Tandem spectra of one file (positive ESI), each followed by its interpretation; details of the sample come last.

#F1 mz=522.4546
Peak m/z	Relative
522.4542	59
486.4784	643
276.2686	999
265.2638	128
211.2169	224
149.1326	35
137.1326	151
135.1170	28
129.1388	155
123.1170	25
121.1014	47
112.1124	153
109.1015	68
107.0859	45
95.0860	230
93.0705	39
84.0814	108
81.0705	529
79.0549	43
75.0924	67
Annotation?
Losses from the precursor: HCl to 486.4784. Fragments with one fitting formula: 137.1326 C10H17+, 129.1388 C7H17N2+, 112.1124 C7H14N+, 109.1015 C8H13+, 95.0860 C7H11+, 84.0814 C5H10N+, 81.0705 C6H9+, 75.0924 C3H11N2+. No formula scored well. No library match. RT = 468 s

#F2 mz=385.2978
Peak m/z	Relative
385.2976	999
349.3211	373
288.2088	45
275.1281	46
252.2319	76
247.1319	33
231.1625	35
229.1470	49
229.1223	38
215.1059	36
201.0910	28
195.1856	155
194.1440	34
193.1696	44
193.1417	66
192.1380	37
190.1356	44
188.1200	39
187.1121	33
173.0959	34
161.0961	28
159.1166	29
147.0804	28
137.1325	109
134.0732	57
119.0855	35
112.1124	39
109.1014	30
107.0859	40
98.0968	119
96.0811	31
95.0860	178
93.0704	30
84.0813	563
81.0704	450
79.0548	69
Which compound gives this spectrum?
Losses from the precursor: HCl to 349.3211. Fragments with one fitting formula: 161.0961 C11H13O+, 147.0804 C10H11O+, 137.1325 C10H17+, 119.0855 C9H11+, 112.1124 C7H14N+, 109.1014 C8H13+, 107.0859 C8H11+, 98.0968 C6H12N+, 96.0811 C6H10N+, 95.0860 C7H11+, 93.0704 C7H9+, 84.0813 C5H10N+, 81.0704 C6H9+, 79.0548 C6H7+. Possible markers: 84.0813 (lysine or pipecolate immonium). No formula scored well. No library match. RT = 466 s

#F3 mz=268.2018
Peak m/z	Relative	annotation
268.2031	166	C14H26N3O2+ precursor
233.1536	32
191.1065	32
186.1602	999	C9H20N3O+
142.0976	379	C6H12N3O+
121.1013	26
84.0813	21
83.0498	391	C5H7O+
81.0705	25
Best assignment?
Best ion formula, uncertain: C14H26N3O2+. Estimated probability 0.88. RT = 470 s

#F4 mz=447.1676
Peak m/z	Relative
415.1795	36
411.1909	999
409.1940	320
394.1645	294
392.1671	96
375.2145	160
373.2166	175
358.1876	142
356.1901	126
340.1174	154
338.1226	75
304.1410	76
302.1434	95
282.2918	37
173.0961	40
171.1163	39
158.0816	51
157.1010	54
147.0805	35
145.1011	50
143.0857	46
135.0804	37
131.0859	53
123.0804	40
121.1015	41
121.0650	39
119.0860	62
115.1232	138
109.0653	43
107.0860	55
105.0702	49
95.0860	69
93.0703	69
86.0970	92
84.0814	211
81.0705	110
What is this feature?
Losses from the precursor: HCl to 411.1909. Fragments with one fitting formula: 158.0816 C7H12NO3+, 145.1011 C11H13+, 131.0859 C10H11+, 119.0860 C9H11+, 115.1232 C6H15N2+, 107.0860 C8H11+, 95.0860 C7H11+, 93.0703 C7H9+, 86.0970 C5H12N+, 84.0814 C5H10N+, 81.0705 C6H9+. Possible markers: 84.0814 (lysine or pipecolate immonium). No formula scored well. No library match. RT = 469 s

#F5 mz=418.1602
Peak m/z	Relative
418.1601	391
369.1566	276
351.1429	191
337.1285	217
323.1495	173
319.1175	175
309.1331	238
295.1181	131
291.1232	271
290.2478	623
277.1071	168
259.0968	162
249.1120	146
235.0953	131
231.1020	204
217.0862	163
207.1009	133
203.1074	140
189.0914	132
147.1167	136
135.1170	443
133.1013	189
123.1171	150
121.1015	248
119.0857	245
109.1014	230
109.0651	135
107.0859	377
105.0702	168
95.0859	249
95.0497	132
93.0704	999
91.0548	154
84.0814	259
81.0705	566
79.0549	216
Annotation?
Fragments with one fitting formula: 147.1167 C11H15+, 135.1170 C10H15+, 133.1013 C10H13+, 123.1171 C9H15+, 121.1015 C9H13+, 119.0857 C9H11+, 109.1014 C8H13+, 109.0651 C7H9O+, 107.0859 C8H11+, 105.0702 C8H9+, 95.0859 C7H11+, 95.0497 C6H7O+, 93.0704 C7H9+, 91.0548 C7H7+, 84.0814 C5H10N+, 81.0705 C6H9+, 79.0549 C6H7+. Possible markers: 91.0548 (benzyl or tropylium), 84.0814 (lysine or pipecolate immonium). No formula scored well. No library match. RT = 470 s

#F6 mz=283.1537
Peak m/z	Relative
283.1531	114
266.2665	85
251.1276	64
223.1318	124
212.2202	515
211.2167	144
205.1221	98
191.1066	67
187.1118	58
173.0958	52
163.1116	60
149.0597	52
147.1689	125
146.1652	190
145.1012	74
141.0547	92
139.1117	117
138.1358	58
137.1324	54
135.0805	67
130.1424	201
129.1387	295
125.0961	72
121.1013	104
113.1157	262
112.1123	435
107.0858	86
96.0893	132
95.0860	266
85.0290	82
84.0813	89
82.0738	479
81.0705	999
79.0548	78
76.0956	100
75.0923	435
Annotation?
C15H23O5+; most likely C15H22O5 as [M+H]+. No structure assigned. RT = 466 s

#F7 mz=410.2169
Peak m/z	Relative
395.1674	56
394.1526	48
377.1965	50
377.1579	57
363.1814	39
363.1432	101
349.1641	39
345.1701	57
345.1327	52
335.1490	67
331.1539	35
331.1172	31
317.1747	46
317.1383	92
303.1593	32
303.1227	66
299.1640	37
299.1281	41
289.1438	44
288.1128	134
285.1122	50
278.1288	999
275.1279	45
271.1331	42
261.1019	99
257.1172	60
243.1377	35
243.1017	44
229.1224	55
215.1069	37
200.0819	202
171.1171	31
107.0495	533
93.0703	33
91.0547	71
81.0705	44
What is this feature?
Composition C21H32NO7+; not identified further. This scan alone may not settle the call. RT = 477 s

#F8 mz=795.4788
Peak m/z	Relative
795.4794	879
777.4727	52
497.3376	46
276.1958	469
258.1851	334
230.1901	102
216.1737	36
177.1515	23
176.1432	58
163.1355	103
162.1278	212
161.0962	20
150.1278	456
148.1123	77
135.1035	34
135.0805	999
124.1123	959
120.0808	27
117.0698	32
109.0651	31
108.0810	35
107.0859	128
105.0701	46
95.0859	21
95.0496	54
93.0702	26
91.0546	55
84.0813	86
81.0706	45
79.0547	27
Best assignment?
Fragments with one fitting formula: 162.1278 C11H16N+, 150.1278 C10H16N+, 148.1123 C10H14N+, 135.0805 C9H11O+, 124.1123 C8H14N+, 107.0859 C8H11+, 95.0496 C6H7O+, 91.0546 C7H7+, 84.0813 C5H10N+. No formula scored well. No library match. RT = 474 s

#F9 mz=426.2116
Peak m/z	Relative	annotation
409.1872	177	C21H29O8+
391.1736	202
377.1602	262	C20H25O7+
363.1804	98	C20H27O6+
359.1489	191	C20H23O6+
349.1651	132	C19H25O6+
345.1702	82	C20H25O5+
345.1329	74	C19H21O6+
341.1382	74	C20H21O5+
331.1543	249	C19H23O5+
317.1385	162	C18H21O5+
313.1436	117	C19H21O4+
303.1592	117	C18H23O4+
299.1281	160	C18H19O4+
289.1438	90	C17H21O4+
285.1486	134	C18H21O3+
285.1128	68
281.1172	70	C18H17O3+
271.1330	157
257.1171	92
253.1228	122
243.1380	91	C16H19O2+
239.1072	73
229.1229	97	C15H17O2+
227.1434	63	C16H19O+
225.1276	75	C16H17O+
215.1073	77	C14H15O2+
211.1125	75	C15H15O+
157.1013	68	C12H13+
149.0960	66	C10H13O+
133.1014	63	C10H13+
119.0857	82	C9H11+
107.0859	93	C8H11+
101.0602	999	C5H9O2+
93.0704	96	C7H9+
81.0706	102	C6H9+
Best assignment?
C21H32NO8+; most likely C21H28O8 as [M+NH4]+. No structure assigned. Estimated probability 0.89. RT = 479 s

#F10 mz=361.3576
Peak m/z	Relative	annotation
361.3576	762	C24H45N2+ precursor
322.2012	129
312.2320	359
270.2216	153
270.1619	260
167.0704	255
157.1699	150	C9H21N2+
157.1009	133	C12H13+
149.0961	118
147.1033	160
146.0963	930	C10H12N+
145.1011	155	C11H13+
140.1434	196	C9H18N+
139.0753	388
135.1170	120	C10H15+
133.1011	118	C10H13+
133.0887	256
131.0855	146	C10H11+
125.0599	267
121.1014	170	C9H13+
119.0857	356	C9H11+
113.0601	158
109.1015	308	C8H13+
107.0859	222	C8H11+
105.0702	226	C8H9+
97.0652	519
95.0860	471	C7H11+
95.0496	119
93.0704	470	C7H9+
91.0547	350	C7H7+
84.0813	256	C5H10N+
83.0498	119
82.0657	868	C5H8N+
81.0705	999	C6H9+
80.0501	174	C5H6N+
79.0548	299	C6H7+
Annotation?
C24H45N2+; most likely C24H44N2 as [M+H]+. No structure assigned. This scan alone may not settle the call. Estimated probability 0.91. RT = 479 s.
Chance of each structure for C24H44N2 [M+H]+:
CC(C)=CCCC(C)=CCCC(C)=CCN(CC=C(C)C)CCCCN (in silico) 19%
not listed 81%

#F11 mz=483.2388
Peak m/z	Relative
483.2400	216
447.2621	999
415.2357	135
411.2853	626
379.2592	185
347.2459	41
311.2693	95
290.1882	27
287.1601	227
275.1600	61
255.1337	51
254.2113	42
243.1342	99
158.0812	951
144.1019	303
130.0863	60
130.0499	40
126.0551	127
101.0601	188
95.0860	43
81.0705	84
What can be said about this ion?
Fragments with one fitting formula: 158.0812 C7H12NO3+, 144.1019 C7H14NO2+, 130.0863 C6H12NO2+, 126.0551 C6H8NO2+, 101.0601 C5H9O2+, 81.0705 C6H9+. No formula scored well. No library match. RT = 469 s

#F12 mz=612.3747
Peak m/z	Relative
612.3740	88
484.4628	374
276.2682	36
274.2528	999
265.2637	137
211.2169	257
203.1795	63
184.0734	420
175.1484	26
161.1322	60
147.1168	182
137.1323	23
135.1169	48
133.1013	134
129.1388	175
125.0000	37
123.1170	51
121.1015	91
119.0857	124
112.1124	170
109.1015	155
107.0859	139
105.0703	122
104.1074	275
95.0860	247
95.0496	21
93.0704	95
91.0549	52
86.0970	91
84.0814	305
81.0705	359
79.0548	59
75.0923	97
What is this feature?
Fragments with one fitting formula: 147.1168 C11H15+, 133.1013 C10H13+, 129.1388 C7H17N2+, 123.1170 C9H15+, 121.1015 C9H13+, 119.0857 C9H11+, 112.1124 C7H14N+, 109.1015 C8H13+, 107.0859 C8H11+, 105.0703 C8H9+, 104.1074 C5H14NO+, 95.0860 C7H11+, 93.0704 C7H9+, 91.0549 C7H7+, 86.0970 C5H12N+, 84.0814 C5H10N+, 81.0705 C6H9+, 79.0548 C6H7+, 75.0923 C3H11N2+. Possible markers: 104.1074 (choline), 84.0814 (lysine or pipecolate immonium). No formula scored well. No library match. RT = 476 s

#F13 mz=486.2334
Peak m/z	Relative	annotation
451.2000	148
437.1878	215
419.1701	193	C22H27O8+
405.1536	115
391.1785	183
387.1410	127
377.1615	160	C20H25O7+
373.1675	112
359.1495	240	C20H23O6+
345.1326	115
341.1382	132	C20H21O5+
331.1545	123
327.1225	116
317.1382	141
313.1436	144
299.1282	177
285.1119	144
276.2685	968	C19H34N+
271.1329	135
265.2636	156
257.1172	108	C16H17O3+
253.1234	125	C17H17O2+
229.1227	104	C15H17O2+
215.1068	106	C14H15O2+
211.2169	285
173.0963	115	C12H13O+
137.1325	157	C10H17+
129.1387	179
121.1015	144	C9H13+
119.0856	112	C9H11+
112.1124	230
107.0859	134	C8H11+
95.0860	299	C7H11+
93.0703	114	C7H9+
84.0813	210
81.0705	999	C6H9+
What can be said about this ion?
Composition C23H36NO10+; not identified further. This scan alone may not settle the call. Estimated probability 0.97. RT = 478 s

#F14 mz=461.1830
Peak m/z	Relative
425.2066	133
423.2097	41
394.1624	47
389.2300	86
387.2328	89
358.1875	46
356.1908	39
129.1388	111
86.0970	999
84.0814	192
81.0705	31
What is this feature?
Losses from the precursor: HCl to 425.2066. Fragments with one fitting formula: 129.1388 C7H17N2+, 86.0970 C5H12N+, 84.0814 C5H10N+. Possible markers: 86.0970 (leucine or isoleucine immonium), 84.0814 (lysine or pipecolate immonium). No formula scored well. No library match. RT = 472 s

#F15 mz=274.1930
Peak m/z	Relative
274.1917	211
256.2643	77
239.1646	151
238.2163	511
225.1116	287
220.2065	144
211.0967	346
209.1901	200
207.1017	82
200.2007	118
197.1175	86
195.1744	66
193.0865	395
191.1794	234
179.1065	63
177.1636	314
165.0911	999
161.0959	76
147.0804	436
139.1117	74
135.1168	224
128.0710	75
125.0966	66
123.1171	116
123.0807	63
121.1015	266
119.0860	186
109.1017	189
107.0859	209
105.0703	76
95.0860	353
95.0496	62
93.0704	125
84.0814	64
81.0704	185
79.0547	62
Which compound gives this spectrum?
Losses from the precursor: HCl to 238.2163. Fragments with one fitting formula: 147.0804 C10H11O+, 139.1117 C9H15O+, 135.1168 C10H15+, 125.0966 C8H13O+, 123.1171 C9H15+, 123.0807 C8H11O+, 121.1015 C9H13+, 119.0860 C9H11+, 109.1017 C8H13+, 107.0859 C8H11+, 105.0703 C8H9+, 95.0860 C7H11+, 95.0496 C6H7O+, 93.0704 C7H9+, 84.0814 C5H10N+, 81.0704 C6H9+, 79.0547 C6H7+. No formula scored well. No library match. RT = 468 s

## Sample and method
Source given for the study: environmental samples
Mass spectrometer: Q Exactive
Preparation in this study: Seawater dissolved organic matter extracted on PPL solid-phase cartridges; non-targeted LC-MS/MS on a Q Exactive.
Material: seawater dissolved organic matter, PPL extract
Extract: PPL solid-phase extraction
Setting: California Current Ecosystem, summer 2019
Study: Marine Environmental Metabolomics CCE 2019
